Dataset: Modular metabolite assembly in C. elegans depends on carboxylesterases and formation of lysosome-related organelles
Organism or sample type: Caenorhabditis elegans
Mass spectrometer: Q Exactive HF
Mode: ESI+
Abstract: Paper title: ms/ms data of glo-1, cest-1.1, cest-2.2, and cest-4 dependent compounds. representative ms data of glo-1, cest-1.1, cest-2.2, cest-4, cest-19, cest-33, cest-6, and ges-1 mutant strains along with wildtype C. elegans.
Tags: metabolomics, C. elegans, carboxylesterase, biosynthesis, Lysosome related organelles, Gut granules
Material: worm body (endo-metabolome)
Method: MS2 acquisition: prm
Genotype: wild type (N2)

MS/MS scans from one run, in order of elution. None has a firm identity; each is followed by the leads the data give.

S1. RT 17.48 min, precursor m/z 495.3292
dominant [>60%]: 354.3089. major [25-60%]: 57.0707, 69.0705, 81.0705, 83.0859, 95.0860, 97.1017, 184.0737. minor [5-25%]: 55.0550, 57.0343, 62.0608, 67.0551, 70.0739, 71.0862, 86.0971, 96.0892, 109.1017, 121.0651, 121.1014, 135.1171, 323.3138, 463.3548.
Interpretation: Small ions: 135.1171 C10H15+, 121.1014 C9H13+, 121.0651 C8H9O+, 109.1017 C8H13+, 97.1017 C7H13+, 95.0860 C7H11+, 86.0971 C5H12N+, 83.0859 C6H11+, 81.0705 C6H9+, 71.0862 C5H11+, 69.0705 C5H9+, 62.0608 C2H8NO+.

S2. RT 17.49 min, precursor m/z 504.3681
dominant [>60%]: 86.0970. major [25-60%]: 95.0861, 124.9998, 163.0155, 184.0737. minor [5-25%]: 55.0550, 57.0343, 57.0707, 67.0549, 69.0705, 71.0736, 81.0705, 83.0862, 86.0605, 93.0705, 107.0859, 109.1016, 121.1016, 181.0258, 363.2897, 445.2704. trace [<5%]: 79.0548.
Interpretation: Small ions: 121.1016 C9H13+, 109.1016 C8H13+, 107.0859 C8H11+, 95.0861 C7H11+, 93.0705 C7H9+, 86.0970 C5H12N+, 86.0605 C4H8NO+, 83.0862 C6H11+, 81.0705 C6H9+, 69.0705 C5H9+, 67.0549 C5H7+, 57.0707 C4H9+.

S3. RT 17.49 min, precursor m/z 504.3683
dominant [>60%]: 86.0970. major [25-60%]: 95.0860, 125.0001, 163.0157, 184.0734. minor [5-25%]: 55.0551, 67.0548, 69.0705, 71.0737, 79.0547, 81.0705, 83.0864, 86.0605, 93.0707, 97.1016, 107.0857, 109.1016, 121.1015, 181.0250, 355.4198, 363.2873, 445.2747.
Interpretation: Small ions: 121.1015 C9H13+, 109.1016 C8H13+, 107.0857 C8H11+, 97.1016 C7H13+, 95.0860 C7H11+, 93.0707 C7H9+, 86.0970 C5H12N+, 86.0605 C4H8NO+, 83.0864 C6H11+, 81.0705 C6H9+, 79.0547 C6H7+, 69.0705 C5H9+, 67.0548 C5H7+.

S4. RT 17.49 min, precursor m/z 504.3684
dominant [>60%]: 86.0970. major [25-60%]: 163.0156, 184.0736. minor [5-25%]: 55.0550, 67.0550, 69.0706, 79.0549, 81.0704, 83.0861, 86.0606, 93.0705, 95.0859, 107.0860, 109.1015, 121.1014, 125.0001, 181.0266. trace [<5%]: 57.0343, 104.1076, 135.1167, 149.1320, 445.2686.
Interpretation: Small ions: 121.1014 C9H13+, 109.1015 C8H13+, 107.0860 C8H11+, 95.0859 C7H11+, 93.0705 C7H9+, 86.0970 C5H12N+, 86.0606 C4H8NO+, 83.0861 C6H11+, 81.0704 C6H9+, 79.0549 C6H7+, 69.0706 C5H9+, 67.0550 C5H7+.

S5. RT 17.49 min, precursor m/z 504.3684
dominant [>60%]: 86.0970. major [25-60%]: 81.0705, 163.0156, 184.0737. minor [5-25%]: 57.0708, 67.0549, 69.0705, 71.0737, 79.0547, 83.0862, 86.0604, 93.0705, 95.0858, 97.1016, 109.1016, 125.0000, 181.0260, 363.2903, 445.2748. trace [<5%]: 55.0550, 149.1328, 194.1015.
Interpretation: Small ions: 109.1016 C8H13+, 97.1016 C7H13+, 95.0858 C7H11+, 93.0705 C7H9+, 86.0970 C5H12N+, 86.0604 C4H8NO+, 83.0862 C6H11+, 81.0705 C6H9+, 79.0547 C6H7+, 69.0705 C5H9+, 67.0549 C5H7+.

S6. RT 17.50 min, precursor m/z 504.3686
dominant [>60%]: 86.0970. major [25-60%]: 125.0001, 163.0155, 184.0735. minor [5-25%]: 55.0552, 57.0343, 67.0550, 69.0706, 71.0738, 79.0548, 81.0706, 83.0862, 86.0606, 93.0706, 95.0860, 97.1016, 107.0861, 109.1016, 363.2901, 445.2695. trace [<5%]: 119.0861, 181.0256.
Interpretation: Small ions: 109.1016 C8H13+, 107.0861 C8H11+, 97.1016 C7H13+, 95.0860 C7H11+, 93.0706 C7H9+, 86.0970 C5H12N+, 86.0606 C4H8NO+, 83.0862 C6H11+, 81.0706 C6H9+, 79.0548 C6H7+, 69.0706 C5H9+, 67.0550 C5H7+, 57.0343 C3H5O+.

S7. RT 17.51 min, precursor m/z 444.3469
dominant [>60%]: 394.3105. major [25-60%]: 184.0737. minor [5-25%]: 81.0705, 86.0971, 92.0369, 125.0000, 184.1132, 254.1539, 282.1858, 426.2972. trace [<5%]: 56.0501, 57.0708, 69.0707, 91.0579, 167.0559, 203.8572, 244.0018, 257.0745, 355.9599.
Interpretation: Small ions: 86.0971 C5H12N+, 81.0705 C6H9+.

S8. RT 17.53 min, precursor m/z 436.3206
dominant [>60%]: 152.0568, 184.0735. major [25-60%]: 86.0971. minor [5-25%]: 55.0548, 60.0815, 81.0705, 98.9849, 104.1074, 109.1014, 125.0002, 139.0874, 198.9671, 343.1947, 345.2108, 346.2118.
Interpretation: Small ions: 139.0874 C7H11N2O+, 109.1014 C8H13+, 104.1074 C5H14NO+, 86.0971 C5H12N+, 81.0705 C6H9+, 60.0815 C3H10N+, 55.0548 C4H7+.
